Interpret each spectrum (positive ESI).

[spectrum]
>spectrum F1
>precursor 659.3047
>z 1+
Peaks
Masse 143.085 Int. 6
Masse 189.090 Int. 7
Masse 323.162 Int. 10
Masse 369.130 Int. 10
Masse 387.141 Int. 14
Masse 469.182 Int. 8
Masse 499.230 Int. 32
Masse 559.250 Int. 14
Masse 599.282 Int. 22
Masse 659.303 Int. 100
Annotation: Precursor loses C2H4O2 to 599.282. Fragment formulas: 469.182 C24H30NaO8+, 189.090 C12H13O2+, 143.085 C11H11+. C33H48NaO12+; most likely C33H48O12 as [M+Na]+. No structure assigned. (p = 0.84). RT 235 s.
Candidates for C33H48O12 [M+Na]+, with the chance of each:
CC=C(C)C(=O)OC1C(C)=C2C(C1OC(=O)CCCCCC)C(C)(OC(C)=O)CC(OC(=O)CCC)C1(O)C2OC(=O)C1(C)O (in silico) 11%
CC=C(C)C(=O)OC1C(C)=C2C(C1OC(=O)CCCCCCC)C(C)(OC(C)=O)CC(OC(=O)CC)C1(O)C2OC(=O)C1(C)O 8%
CC=C(C)C(=O)OC1C(C)=C2C(C1OC(=O)CCCCC)C(C)(OC(C)=O)CC(OC(=O)CCC)C1(O)C2OC2OCOC21C 6%
other 75%

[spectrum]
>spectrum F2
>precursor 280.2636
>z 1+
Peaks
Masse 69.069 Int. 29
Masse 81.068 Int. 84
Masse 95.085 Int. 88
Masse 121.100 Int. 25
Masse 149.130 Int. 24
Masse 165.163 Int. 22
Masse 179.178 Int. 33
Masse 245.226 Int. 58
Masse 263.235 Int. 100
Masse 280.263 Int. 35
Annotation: Precursor loses NH3 to 263.235, H2O + NH3 to 245.226. Fragment formulas: 263.235 C18H31O+, 95.085 C7H11+. Tentatively the lipid FA 18:2 amide (C18H33NO, [M+H]+). (p = 0.63). RT 235 s.

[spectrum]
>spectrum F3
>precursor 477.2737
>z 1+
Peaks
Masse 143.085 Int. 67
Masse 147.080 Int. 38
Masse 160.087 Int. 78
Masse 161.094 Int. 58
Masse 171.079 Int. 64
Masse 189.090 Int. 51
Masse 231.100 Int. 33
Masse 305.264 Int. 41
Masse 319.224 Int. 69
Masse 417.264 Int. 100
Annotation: Small ions: 143.085 C11H11+. Formula: undetermined. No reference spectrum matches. RT 235 s.

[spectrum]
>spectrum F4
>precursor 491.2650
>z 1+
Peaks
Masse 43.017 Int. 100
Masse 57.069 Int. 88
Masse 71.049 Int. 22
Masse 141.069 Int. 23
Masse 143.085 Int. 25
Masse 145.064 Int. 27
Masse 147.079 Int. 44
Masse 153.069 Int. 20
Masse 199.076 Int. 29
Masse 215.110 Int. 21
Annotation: C27H39O8+; most likely C27H38O8 as [M+H]+. No structure assigned. A better scan would help confirm this. (p = 0.75). RT 245 s.

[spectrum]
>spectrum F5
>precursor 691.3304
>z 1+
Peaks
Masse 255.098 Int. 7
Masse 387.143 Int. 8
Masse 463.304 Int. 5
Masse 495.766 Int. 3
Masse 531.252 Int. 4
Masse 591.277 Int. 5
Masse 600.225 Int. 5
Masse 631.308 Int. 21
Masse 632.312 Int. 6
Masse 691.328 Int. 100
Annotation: Precursor loses C2H4O2 to 631.308. Main product ions: 531.252 C27H40NaO9+, 387.143 C21H23O7+, 255.098 C14H16NaO3+. Best ion formula, uncertain: C34H52NaO13+. (p = 0.56). RT 248 s.

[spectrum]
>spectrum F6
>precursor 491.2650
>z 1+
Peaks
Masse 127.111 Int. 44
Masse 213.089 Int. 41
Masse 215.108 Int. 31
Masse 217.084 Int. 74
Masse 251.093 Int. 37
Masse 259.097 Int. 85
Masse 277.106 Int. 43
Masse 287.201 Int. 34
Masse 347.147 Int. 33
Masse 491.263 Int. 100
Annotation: C27H39O8+; most likely C27H38O8 as [M+H]+. No structure assigned. A better scan would help confirm this. (p = 0.76). RT 249 s.

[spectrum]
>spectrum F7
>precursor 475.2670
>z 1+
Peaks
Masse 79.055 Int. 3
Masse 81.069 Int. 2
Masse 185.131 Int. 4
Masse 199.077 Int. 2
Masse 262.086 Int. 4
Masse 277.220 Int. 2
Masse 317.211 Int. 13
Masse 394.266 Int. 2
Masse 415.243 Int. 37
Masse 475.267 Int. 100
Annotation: Precursor loses C2H4O2 to 415.243. Assigned ions: 317.211 C20H29O3+, 185.131 C14H17+, 81.069 C6H9+, 79.055 C6H7+. Best ion formula, uncertain: C25H40NaO7+. (p = 0.57). RT 249 s.

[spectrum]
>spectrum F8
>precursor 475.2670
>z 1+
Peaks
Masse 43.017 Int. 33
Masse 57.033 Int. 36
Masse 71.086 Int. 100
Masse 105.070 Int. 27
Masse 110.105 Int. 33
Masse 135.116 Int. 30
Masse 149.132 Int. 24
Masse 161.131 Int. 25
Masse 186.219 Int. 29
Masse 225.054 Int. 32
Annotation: Small ions: 161.131 C12H17+, 149.132 C11H17+, 135.116 C10H15+, 105.070 C8H9+, 71.086 C5H11+, 57.033 C3H5O+, 43.017 C2H3O+. Formula: undetermined. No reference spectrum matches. RT 249 s.

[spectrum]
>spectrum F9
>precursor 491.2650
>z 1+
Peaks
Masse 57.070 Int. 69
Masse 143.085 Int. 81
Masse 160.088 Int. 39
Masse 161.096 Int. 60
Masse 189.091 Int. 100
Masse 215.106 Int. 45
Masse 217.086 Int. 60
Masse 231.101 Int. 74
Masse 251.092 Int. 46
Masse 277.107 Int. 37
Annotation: C27H39O8+; most likely C27H38O8 as [M+H]+. No structure assigned. A better scan would help confirm this. (p = 0.76). RT 251 s.

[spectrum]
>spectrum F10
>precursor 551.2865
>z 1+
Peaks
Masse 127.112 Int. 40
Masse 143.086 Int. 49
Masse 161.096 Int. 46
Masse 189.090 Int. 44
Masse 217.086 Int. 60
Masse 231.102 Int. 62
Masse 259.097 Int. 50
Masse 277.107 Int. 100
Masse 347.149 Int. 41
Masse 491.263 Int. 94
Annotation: Precursor loses C2H4O2 to 491.263. Best ion formula, uncertain: C29H43O10+. (p = 0.78). RT 255 s.

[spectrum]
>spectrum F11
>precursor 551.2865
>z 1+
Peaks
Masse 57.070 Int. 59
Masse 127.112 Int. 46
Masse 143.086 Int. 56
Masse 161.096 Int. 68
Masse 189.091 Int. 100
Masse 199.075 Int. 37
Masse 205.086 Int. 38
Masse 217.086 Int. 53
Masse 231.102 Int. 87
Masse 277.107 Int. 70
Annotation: Fragments: 277.107 C15H17O5+, 231.102 C14H15O3+, 189.091 C12H13O2+, 161.096 C11H13O+, 143.086 C11H11+, 57.070 C4H9+. C29H43O10+; most likely C29H42O10 as [M+H]+. No structure assigned. (p = 0.81). RT 256 s.
Candidates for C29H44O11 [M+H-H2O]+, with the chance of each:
CCCCCCCC(=O)OC1C(O)C(C)=C2C1C(C)(OC(C)=O)CC(OC(=O)CCC)C1(O)C2OC(=O)C1(C)O 11%
other 89%

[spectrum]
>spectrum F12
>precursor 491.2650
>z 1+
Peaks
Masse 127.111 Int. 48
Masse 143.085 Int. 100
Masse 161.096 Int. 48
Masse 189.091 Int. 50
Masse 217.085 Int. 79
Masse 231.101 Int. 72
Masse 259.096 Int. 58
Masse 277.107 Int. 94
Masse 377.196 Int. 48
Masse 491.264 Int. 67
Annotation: C27H39O8+; most likely C27H38O8 as [M+H]+. No structure assigned. A better scan would help confirm this. (p = 0.76). RT 256 s.

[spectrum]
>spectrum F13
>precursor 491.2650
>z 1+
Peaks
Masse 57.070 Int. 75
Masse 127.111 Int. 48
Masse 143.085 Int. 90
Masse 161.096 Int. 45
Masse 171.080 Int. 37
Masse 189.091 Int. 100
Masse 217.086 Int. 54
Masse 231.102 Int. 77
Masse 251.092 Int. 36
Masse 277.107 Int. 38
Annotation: C27H39O8+; most likely C27H38O8 as [M+H]+. No structure assigned. A better scan would help confirm this. (p = 0.76). RT 256 s.

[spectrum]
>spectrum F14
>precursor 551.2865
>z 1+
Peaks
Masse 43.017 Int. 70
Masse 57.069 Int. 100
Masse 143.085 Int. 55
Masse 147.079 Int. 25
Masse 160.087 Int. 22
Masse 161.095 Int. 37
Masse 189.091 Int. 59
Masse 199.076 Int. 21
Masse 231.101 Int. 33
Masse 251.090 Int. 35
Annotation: Assigned ions: 251.090 C13H15O5+, 189.091 C12H13O2+, 161.095 C11H13O+, 143.085 C11H11+, 57.069 C4H9+, 43.017 C2H3O+. Best ion formula, uncertain: C29H43O10+. (p = 0.81). RT 258 s.

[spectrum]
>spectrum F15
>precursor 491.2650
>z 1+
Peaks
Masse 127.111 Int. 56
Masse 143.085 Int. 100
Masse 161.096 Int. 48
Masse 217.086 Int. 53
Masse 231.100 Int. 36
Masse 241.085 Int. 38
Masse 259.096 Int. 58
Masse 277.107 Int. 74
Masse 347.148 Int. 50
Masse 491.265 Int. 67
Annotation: Best ion formula, uncertain: C27H39O8+. A better scan would help confirm this. (p = 0.73). RT 258 s.

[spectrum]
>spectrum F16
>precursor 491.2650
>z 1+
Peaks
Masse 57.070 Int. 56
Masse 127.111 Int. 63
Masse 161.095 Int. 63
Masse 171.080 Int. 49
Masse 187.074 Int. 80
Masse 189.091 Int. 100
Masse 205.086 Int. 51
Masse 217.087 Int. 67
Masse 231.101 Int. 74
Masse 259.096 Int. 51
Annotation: C27H39O8+; most likely C27H38O8 as [M+H]+. No structure assigned. A better scan would help confirm this. (p = 0.76). RT 258 s.

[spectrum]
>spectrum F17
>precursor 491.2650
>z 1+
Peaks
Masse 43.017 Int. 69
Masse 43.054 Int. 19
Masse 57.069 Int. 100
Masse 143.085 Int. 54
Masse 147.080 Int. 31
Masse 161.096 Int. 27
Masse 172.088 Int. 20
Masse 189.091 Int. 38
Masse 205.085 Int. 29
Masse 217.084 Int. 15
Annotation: Fragments: 189.091 C12H13O2+, 143.085 C11H11+, 57.069 C4H9+, 43.017 C2H3O+. C27H39O8+; most likely C27H38O8 as [M+H]+. No structure assigned. (p = 0.78). RT 258 s.

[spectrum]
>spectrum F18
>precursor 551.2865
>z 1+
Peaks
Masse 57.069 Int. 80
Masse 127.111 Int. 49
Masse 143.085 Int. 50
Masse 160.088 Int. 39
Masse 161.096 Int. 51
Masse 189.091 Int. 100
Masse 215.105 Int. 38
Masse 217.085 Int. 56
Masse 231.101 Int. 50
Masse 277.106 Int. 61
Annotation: Assigned ions: 277.106 C15H17O5+, 231.101 C14H15O3+, 217.085 C13H13O3+, 189.091 C12H13O2+, 161.096 C11H13O+, 57.069 C4H9+. C29H43O10+; most likely C29H42O10 as [M+H]+. No structure assigned. (p = 0.80). RT 260 s.
Candidates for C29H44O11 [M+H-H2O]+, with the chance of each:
CCCCCCCC(=O)OC1C(O)C(C)=C2C1C(C)(OC(C)=O)CC(OC(=O)CCC)C1(O)C2OC(=O)C1(C)O 11%
other 89%

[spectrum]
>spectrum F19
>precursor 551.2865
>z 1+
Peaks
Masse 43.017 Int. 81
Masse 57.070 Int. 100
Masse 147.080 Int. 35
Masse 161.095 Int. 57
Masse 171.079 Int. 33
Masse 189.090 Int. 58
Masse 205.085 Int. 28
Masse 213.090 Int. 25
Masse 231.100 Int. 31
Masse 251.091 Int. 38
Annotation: Fragments: 57.070 C4H9+, 43.017 C2H3O+. Best ion formula, uncertain: C29H43O10+. (p = 0.81). RT 260 s.

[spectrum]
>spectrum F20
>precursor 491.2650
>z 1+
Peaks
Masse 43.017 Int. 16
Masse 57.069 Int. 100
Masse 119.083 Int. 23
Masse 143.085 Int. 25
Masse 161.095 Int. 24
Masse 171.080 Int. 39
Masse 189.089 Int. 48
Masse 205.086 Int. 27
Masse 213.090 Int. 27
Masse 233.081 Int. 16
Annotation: Fragment formulas: 205.086 C12H13O3+, 171.080 C12H11O+, 57.069 C4H9+. C27H39O8+; most likely C27H38O8 as [M+H]+. No structure assigned. (p = 0.77). RT 260 s.

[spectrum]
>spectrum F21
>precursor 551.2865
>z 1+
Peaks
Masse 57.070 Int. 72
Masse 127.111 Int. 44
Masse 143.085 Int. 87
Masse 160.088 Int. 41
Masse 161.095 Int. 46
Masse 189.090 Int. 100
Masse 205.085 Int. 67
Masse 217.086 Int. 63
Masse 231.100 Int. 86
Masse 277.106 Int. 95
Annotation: C29H43O10+; most likely C29H42O10 as [M+H]+. No structure assigned. (p = 0.80). RT 262 s.
Candidates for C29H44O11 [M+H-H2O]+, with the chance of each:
CCCCCCCC(=O)OC1C(O)C(C)=C2C1C(C)(OC(C)=O)CC(OC(=O)CCC)C1(O)C2OC(=O)C1(C)O 11%
other 89%

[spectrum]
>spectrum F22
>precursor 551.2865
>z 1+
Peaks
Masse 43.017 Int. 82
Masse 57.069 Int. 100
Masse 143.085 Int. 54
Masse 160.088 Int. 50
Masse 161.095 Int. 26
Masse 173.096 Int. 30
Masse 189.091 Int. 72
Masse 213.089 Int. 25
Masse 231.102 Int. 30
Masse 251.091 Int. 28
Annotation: Main product ions: 189.091 C12H13O2+, 57.069 C4H9+, 43.017 C2H3O+. C29H43O10+; most likely C29H42O10 as [M+H]+. No structure assigned. (p = 0.79). RT 262 s.

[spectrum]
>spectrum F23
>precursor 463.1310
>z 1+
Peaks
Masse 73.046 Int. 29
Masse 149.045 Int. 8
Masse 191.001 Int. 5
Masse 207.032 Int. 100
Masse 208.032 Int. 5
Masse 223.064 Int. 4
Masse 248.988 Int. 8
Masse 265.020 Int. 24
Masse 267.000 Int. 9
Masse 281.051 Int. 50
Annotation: Likely siloxane background ion. (p = 0.95). RT 262 s.

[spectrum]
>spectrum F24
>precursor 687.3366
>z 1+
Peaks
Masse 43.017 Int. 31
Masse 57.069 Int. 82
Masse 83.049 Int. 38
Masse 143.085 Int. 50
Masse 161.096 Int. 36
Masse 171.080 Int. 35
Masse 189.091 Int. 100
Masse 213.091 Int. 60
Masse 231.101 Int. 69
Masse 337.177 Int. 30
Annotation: Best ion formula, uncertain: C35H52NaO12+. A better scan would help confirm this. (p = 0.66). RT 266 s.

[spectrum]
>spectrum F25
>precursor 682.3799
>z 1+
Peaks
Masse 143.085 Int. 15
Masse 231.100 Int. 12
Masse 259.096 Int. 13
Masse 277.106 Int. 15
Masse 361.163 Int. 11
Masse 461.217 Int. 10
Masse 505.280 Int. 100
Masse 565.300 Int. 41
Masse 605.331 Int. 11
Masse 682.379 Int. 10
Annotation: Assigned ions: 565.300 C30H45O10+, 505.280 C28H41O8+, 143.085 C11H11+. Tentatively CC=C(C)C(=O)OC1C(C)=C2C(C1OC(=O)CCCCCCC)C(C)(OC(C)=O)CC(OC(=O)C(C)CC)C1(O)C2OC(=O)C1(C)O or a related isomer (C35H52O12, [M+NH4]+). (p = 0.51). RT 268 s.
Candidates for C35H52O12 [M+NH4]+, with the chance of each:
CC=C(C)C(=O)OC1C(C)=C2C(C1OC(=O)CCCCCCC)C(C)(OC(C)=O)CC(OC(=O)C(C)CC)C1(O)C2OC(=O)C1(C)O 13%
CC=C(C)C(=O)OC1C(C)=C2C(C1OC(=O)CCCC(C)CC)C(C)(OC(C)=O)CC(OC(=O)C(C)CC)C1(O)C2OC(=O)C1(C)O 5%
other 82%

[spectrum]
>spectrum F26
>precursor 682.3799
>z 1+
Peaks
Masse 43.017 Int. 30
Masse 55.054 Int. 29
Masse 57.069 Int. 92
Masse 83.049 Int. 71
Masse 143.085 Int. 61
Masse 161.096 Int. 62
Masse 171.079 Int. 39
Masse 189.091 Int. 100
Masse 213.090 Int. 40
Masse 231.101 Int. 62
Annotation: Main product ions: 231.101 C14H15O3+, 189.091 C12H13O2+, 83.049 C5H7O+, 57.069 C4H9+. Tentatively CC=C(C)C(=O)OC1C(C)=C2C(C1OC(=O)CCCCCCC)C(C)(OC(C)=O)CC(OC(=O)C(C)CC)C1(O)C2OC(=O)C1(C)O or a related isomer (C35H52O12, [M+NH4]+). (p = 0.51). RT 269 s.
Candidates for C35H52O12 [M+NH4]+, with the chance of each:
CC=C(C)C(=O)OC1C(C)=C2C(C1OC(=O)CCCCCCC)C(C)(OC(C)=O)CC(OC(=O)C(C)CC)C1(O)C2OC(=O)C1(C)O 7%
CC=C(C)C(=O)OC1C(C)=C2C(C1OC(=O)CCCC(C)CC)C(C)(OC(C)=O)CC(OC(=O)C(C)CC)C1(O)C2OC(=O)C1(C)O 4%
other 89%

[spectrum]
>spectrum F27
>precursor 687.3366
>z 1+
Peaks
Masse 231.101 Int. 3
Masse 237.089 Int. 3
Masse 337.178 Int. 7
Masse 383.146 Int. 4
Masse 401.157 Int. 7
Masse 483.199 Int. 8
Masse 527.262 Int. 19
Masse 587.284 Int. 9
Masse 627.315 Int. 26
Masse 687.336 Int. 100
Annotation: Precursor loses C2H4O2 to 627.315. Assigned ions: 483.199 C25H32NaO8+, 231.101 C14H15O3+. Tentatively CC=C(C)C(=O)OC1C(C)=C2C(C1OC(=O)CCCCCCC)C(C)(OC(C)=O)CC(OC(=O)C(C)CC)C1(O)C2OC(=O)C1(C)O or a related isomer (C35H52O12, [M+Na]+). (p = 0.51). RT 269 s.
Candidates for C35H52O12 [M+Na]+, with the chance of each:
CC=C(C)C(=O)OC1C(C)=C2C(C1OC(=O)CCCCCCC)C(C)(OC(C)=O)CC(OC(=O)C(C)CC)C1(O)C2OC(=O)C1(C)O 22%
CC=C(C)C(=O)OC1C(C)=C2C(C1OC(=O)CCCC(C)CC)C(C)(OC(C)=O)CC(OC(=O)C(C)CC)C1(O)C2OC(=O)C1(C)O 7%
CC=C(C)C(=O)OC1C(C)=C2C(C1OC(=O)CCCCC(C)C)C(C)(OC(C)=O)CC(OC(=O)C(C)CC)C1(O)C2OC(=O)C1(C)O 3%
other 68%

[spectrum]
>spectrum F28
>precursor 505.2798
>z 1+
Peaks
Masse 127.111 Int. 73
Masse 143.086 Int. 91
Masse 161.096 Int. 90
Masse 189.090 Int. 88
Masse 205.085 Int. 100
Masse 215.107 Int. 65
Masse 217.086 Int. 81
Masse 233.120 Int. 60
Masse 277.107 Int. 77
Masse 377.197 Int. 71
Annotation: Fragments: 277.107 C15H17O5+, 217.086 C13H13O3+, 205.085 C12H13O3+, 189.090 C12H13O2+, 161.096 C11H13O+, 143.086 C11H11+. C28H41O8+; most likely C28H40O8 as [M+H]+. No structure assigned. (p = 0.81). RT 271 s.

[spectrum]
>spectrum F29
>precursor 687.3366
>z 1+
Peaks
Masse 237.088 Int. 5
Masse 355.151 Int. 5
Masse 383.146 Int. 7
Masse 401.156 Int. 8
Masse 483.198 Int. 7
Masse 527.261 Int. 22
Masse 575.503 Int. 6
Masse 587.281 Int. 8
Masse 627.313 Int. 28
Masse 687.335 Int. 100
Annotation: Precursor loses C2H4O2 to 627.313. Peaks explained: 483.198 C25H32NaO8+, 237.088 C14H14NaO2+. Tentatively CC=C(C)C(=O)OC1C(C)=C2C(C1OC(=O)CCCCCCC)C(C)(OC(C)=O)CC(OC(=O)C(C)CC)C1(O)C2OC(=O)C1(C)O or a related isomer (C35H52O12, [M+Na]+). (p = 0.51). RT 271 s.
Candidates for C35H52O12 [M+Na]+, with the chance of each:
CC=C(C)C(=O)OC1C(C)=C2C(C1OC(=O)CCCCCCC)C(C)(OC(C)=O)CC(OC(=O)C(C)CC)C1(O)C2OC(=O)C1(C)O 22%
CC=C(C)C(=O)OC1C(C)=C2C(C1OC(=O)CCCC(C)CC)C(C)(OC(C)=O)CC(OC(=O)C(C)CC)C1(O)C2OC(=O)C1(C)O 7%
CC=C(C)C(=O)OC1C(C)=C2C(C1OC(=O)CCCCC(C)C)C(C)(OC(C)=O)CC(OC(=O)C(C)CC)C1(O)C2OC(=O)C1(C)O 3%
other 68%

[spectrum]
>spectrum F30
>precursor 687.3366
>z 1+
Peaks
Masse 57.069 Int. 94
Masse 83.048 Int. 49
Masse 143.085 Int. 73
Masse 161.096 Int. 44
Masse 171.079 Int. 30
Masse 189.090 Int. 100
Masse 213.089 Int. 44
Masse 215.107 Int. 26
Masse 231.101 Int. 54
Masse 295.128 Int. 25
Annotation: Best ion formula, uncertain: C35H52NaO12+. A better scan would help confirm this. (p = 0.77). RT 271 s.

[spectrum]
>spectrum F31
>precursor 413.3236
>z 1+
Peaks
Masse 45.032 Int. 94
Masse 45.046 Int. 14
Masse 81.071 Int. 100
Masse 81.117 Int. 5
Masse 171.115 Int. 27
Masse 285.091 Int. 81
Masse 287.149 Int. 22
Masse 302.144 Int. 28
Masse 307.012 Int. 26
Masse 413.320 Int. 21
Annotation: Best ion formula, uncertain: C22H46NaO5+. A better scan would help confirm this. RT 275 s.

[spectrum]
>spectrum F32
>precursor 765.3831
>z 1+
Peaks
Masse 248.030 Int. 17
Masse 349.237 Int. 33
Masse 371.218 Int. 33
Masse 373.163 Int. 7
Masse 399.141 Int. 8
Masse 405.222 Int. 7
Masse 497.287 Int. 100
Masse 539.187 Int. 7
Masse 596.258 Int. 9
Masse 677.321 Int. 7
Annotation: Formula: undetermined. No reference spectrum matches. RT 280 s.

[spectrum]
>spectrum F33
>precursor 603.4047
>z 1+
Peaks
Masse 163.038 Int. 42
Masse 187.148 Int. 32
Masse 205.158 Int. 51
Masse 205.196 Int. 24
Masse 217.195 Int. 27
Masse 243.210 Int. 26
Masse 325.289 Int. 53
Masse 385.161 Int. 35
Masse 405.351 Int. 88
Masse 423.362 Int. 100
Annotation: Main product ions: 423.362 C30H47O+, 405.351 C30H45+, 325.289 C24H37+, 205.158 C14H21O+. Best ion formula, uncertain: C39H55O5+. (p = 0.56). RT 281 s.

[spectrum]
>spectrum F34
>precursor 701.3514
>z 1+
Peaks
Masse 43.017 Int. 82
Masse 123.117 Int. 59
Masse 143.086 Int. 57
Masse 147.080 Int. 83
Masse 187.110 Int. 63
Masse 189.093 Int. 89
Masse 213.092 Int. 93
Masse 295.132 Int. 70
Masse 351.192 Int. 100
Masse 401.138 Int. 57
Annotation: C36H54NaO12+; most likely C36H54O12 as [M+Na]+. No structure assigned. A better scan would help confirm this. (p = 0.87). RT 284 s.

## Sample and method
Sample origin: Thapsia garganica
Preparation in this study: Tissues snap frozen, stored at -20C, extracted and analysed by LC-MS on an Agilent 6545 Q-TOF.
Data set: Thapsia Chemical Defense
